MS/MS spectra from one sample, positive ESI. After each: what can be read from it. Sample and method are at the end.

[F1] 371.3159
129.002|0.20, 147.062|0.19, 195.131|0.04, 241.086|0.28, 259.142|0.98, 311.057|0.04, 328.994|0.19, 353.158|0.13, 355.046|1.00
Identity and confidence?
Ion formula C22H43O4+; adduct and structure open. A better scan would help confirm this. Some main peaks are unassigned, so the spectrum may be mixed. Retention 2061 s.

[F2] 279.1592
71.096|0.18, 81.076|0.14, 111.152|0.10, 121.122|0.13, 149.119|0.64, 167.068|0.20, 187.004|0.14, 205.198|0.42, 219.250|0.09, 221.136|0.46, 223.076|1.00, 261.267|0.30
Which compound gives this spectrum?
Ion formula C16H23O4+; adduct and structure open. A better scan would help confirm this. Retention 2063 s.

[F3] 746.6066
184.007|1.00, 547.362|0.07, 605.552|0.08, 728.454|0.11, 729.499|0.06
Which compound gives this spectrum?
Best ion formula, uncertain: C42H85NO7P+. Retention 2085 s.

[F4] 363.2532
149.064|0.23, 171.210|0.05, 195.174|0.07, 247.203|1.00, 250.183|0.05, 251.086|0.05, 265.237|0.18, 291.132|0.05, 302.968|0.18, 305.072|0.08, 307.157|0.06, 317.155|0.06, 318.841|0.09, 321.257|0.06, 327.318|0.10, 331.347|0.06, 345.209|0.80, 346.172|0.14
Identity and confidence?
Best ion formula, uncertain: C22H35O4+. Retention 2101 s.

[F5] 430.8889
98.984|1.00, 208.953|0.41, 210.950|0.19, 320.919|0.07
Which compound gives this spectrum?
Likely inorganic or metal-containing ion. Retention 2113 s.

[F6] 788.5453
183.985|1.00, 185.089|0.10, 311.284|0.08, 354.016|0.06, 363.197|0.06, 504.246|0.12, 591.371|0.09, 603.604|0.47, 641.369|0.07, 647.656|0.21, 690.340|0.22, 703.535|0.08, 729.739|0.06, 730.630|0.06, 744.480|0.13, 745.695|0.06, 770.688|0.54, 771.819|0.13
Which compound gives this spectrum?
Best ion formula, uncertain: C42H79NO10P+. Retention 2116 s.

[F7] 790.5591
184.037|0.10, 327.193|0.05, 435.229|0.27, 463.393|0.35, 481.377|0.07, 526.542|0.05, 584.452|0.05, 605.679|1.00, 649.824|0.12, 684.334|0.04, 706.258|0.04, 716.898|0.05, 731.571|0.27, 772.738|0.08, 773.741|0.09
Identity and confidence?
Ion formula C42H81NO10P+; adduct and structure open. A better scan would help confirm this. Retention 2148 s.

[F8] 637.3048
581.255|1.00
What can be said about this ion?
Formula candidates: C27H50NaO15+, score 0.34; C33H49O10S+, score 0.11. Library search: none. Retention 2159 s.

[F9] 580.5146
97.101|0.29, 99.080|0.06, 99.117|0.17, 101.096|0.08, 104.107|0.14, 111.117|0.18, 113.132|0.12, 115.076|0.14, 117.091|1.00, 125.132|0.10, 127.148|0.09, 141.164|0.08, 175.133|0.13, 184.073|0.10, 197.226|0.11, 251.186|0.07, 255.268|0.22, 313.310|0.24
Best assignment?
Likely formula C32H66O7 ([M+NH4]+, ion C32H70NO7+). Likely class: Organooxygen compounds. Retention 2186 s.
Ranked candidates for C32H66O7 [M+NH4]+: 0.22 CCCCCCCCCCCCCCOCC(C)OCC(C)OCC(C)OCC(C)OCC(C)OCC(C)O (in silico); 0.78 something else
Peak formulas, by exact mass: 97.101: C7H13+; 99.080: C6H11O+; 99.117: C7H15+; 101.096: C6H13O+; 111.117: C8H15+; 113.132: C8H17+; 115.076: C6H11O2+; 117.091: C6H13O2+; 125.132: C9H17+; 127.148: C9H19+; 141.164: C10H21+; 175.133: C9H19O3+; 197.226: C14H29+; 251.186: C12H27O5+; 255.268: C17H35O+; 313.310: C20H41O2+

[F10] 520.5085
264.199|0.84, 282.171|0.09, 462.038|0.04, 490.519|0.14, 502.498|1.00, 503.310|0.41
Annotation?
Best ion formula, uncertain: C34H66NO2+. Some main peaks are unassigned, so the spectrum may be mixed. Retention 2199 s.

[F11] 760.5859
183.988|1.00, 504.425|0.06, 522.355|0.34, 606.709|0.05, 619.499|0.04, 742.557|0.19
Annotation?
Best ion formula, uncertain: C42H83NO8P+. A better scan would help confirm this. Retention 2205 s.

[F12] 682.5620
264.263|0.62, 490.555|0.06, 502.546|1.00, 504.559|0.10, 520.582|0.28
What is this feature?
Likely inorganic or metal-containing ion. Retention 2247 s.

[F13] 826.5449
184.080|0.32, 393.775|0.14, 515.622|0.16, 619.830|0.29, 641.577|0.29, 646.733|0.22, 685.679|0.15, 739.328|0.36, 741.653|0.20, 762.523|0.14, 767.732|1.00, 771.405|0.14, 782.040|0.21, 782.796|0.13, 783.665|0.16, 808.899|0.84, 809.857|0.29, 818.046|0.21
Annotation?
Best ion formula, uncertain: C41H81NO13P+. This ion alone may not settle the call. Retention 2248 s.

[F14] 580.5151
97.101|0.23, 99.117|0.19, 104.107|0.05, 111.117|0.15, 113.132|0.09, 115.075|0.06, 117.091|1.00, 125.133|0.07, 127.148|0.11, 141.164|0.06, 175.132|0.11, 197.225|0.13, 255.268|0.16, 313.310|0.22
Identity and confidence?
Likely formula C32H66O7 ([M+NH4]+, ion C32H70NO7+). Retention 2250 s.
Ranked candidates for C32H66O7 [M+NH4]+: 0.22 CCCCCCCCCCCCCCOCC(C)OCC(C)OCC(C)OCC(C)OCC(C)OCC(C)O (in silico); 0.78 something else
Peak formulas, by exact mass: 97.101: C7H13+; 99.117: C7H15+; 111.117: C8H15+; 113.132: C8H17+; 115.075: C6H11O2+; 117.091: C6H13O2+; 125.133: C9H17+; 127.148: C9H19+; 141.164: C10H21+; 175.132: C9H19O3+; 255.268: C17H35O+; 313.310: C20H41O2+

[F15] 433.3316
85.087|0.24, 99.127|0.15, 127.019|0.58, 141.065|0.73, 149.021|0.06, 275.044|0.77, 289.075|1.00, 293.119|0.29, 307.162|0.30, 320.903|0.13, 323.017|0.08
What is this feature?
Best ion formula, uncertain: C27H45O4+. The call may need more than this one scan. Some main peaks are unassigned, so the spectrum may be mixed. Retention 2291 s.

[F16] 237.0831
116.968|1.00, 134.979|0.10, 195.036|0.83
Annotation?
Probably not a sample metabolite as such: calcium adduct ion, CaC8H21O3S+. Retention 2294 s.

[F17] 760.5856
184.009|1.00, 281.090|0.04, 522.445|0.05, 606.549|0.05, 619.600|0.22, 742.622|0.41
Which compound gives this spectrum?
Best ion formula, uncertain: C42H83NO8P+. Retention 2332 s.

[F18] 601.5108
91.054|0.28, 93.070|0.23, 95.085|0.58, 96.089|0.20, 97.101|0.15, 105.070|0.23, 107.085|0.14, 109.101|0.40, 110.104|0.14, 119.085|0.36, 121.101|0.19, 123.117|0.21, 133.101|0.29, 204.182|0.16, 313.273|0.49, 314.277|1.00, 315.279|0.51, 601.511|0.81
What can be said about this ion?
Low-mass fragments fit 133.101 C10H13+, 123.117 C9H15+, 121.101 C9H13+, 119.085 C9H11+, 109.101 C8H13+, 107.085 C8H11+, 105.070 C8H9+, 97.101 C7H13+, 95.085 C7H11+, 93.070 C7H9+, 91.054 C7H7+. Possible markers: 91.054 (benzyl or tropylium). No formula scored well. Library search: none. Retention 2348 s.

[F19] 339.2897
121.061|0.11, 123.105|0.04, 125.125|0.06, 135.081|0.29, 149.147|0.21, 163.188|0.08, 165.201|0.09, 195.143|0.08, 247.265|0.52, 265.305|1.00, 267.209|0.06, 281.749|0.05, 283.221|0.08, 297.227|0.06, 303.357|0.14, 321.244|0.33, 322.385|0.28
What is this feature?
Ion formula C21H39O3+; adduct and structure open. A better scan would help confirm this. Retention 2374 s.

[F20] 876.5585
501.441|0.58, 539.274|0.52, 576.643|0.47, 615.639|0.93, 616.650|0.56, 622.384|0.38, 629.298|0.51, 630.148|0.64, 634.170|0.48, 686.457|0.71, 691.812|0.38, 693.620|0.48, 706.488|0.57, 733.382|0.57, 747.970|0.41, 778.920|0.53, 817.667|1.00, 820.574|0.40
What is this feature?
Best ion formula, uncertain: C50H79NNaO10+. This ion alone may not settle the call. Retention 2391 s.

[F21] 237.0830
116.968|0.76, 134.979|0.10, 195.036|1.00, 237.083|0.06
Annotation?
Probably not a sample metabolite as such: calcium adduct ion, CaC8H21O3S+. Retention 2426 s.

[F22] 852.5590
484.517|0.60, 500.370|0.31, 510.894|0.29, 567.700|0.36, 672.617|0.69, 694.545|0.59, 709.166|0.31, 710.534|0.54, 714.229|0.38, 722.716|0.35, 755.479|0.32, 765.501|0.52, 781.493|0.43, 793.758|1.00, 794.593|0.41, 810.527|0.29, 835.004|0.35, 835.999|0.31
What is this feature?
Best ion formula, uncertain: C43H83NO13P+. This ion alone may not settle the call. Retention 2431 s.

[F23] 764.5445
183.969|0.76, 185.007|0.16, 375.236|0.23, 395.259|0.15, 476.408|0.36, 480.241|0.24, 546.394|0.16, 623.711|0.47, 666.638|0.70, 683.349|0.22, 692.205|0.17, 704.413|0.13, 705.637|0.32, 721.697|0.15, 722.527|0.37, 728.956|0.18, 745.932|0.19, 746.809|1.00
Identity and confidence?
Best ion formula, uncertain: C40H79NO10P+. Some main peaks are unassigned, so the spectrum may be mixed. Retention 2450 s.

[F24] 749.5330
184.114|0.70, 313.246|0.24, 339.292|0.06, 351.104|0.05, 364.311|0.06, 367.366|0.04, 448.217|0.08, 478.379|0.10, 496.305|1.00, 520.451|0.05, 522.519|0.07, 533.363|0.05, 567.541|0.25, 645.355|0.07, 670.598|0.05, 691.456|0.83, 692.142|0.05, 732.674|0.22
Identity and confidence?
Best ion formula, uncertain: C40H78O10P+. A better scan would help confirm this. Some main peaks are unassigned, so the spectrum may be mixed. Retention 2516 s.

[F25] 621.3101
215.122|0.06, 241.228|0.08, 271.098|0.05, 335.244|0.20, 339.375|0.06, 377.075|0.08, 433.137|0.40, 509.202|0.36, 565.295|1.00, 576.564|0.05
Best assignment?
Ion formula C33H51O7P2+; adduct and structure open. A better scan would help confirm this. Retention 2589 s.

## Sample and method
Organism: Homo sapiens
Mass spectrometer: LTQ Orbitrap Velos
Preparation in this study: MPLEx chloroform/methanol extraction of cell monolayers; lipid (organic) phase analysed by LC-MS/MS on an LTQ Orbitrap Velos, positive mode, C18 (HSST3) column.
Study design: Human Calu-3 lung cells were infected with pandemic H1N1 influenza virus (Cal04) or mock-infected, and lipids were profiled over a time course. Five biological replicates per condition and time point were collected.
Sample metadata: treatment: mock infection; method: lipidomics LC-MS/MS, positive mode, C18 column, LTQ Orbitrap Velos; strain: Calu-3; time: 48 h; extract: MPLEx chloroform/methanol, organic phase (lipids); material: cultured lung cells, lipid extract
Study: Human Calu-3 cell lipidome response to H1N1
Keywords: omics, lipidomics, H7N9
